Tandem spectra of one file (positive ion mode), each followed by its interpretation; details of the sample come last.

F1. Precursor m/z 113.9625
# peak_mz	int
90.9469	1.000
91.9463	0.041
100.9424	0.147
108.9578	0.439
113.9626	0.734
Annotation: Probably not a sample metabolite as such: iron adduct ion, FeC2H4NO+. A better scan would help confirm this. Retention time: 11.4 min.

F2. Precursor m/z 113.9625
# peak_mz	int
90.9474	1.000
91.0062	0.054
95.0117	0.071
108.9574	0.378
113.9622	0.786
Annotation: Likely inorganic or metal-containing ion. Retention time: 11.4 min.

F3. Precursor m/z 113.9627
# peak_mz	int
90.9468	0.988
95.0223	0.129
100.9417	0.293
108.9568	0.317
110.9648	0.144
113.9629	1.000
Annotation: Probably not a sample metabolite as such: iron adduct ion, FeC2H4NO+. A better scan would help confirm this. Retention time: 11.4 min.

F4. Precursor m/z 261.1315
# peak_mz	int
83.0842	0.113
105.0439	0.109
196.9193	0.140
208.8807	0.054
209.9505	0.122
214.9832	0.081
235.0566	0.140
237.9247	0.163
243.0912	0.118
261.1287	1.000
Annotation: Tentative composition C10H22NaO6+. Another ion of the same compound would help confirm this. Retention time: 11.4 min.

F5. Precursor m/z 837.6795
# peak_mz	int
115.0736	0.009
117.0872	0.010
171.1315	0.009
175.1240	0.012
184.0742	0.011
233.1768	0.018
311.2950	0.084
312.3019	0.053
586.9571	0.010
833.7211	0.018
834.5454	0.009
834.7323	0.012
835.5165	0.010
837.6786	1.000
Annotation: Tentatively CCCCCCCCCCCCCCCCCC(=O)OCCOCCOCCOCCOCCOCCOC(=O)CCCCCCCCCCCCCCCCC or a related isomer (C48H94O9, [M+Na]+). Another ion of the same compound would help confirm this. Retention time: 11.9 min.
Peak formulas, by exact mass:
  m/z 311.2950 C20H39O2+
  m/z 837.6786 C48H94NaO9+ precursor

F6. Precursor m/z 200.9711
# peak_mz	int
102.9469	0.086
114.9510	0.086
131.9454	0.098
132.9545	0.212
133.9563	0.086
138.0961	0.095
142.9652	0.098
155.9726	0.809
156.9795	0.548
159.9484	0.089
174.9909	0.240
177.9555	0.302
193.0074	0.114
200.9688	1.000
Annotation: Likely inorganic or metal-containing ion. Retention time: 12.2 min.

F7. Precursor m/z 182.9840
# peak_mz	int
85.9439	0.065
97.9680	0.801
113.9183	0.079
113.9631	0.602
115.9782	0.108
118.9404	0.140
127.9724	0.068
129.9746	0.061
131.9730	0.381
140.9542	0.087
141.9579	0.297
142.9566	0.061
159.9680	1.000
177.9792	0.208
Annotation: Likely inorganic or metal-containing ion. Retention time: 12.6 min.

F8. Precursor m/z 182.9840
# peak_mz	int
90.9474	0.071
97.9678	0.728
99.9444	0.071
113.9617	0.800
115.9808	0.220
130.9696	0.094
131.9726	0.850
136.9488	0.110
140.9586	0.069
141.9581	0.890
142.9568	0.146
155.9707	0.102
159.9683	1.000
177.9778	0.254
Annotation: Likely inorganic or metal-containing ion. Retention time: 12.6 min.

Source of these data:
MS platform: maXis
Study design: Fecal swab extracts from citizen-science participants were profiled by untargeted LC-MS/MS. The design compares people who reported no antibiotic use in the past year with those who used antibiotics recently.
Method: RP C18 LC-MS/MS positive, maXis qTOF
Run type: blank
Dataset: AMG 500 antibiotics 09222016
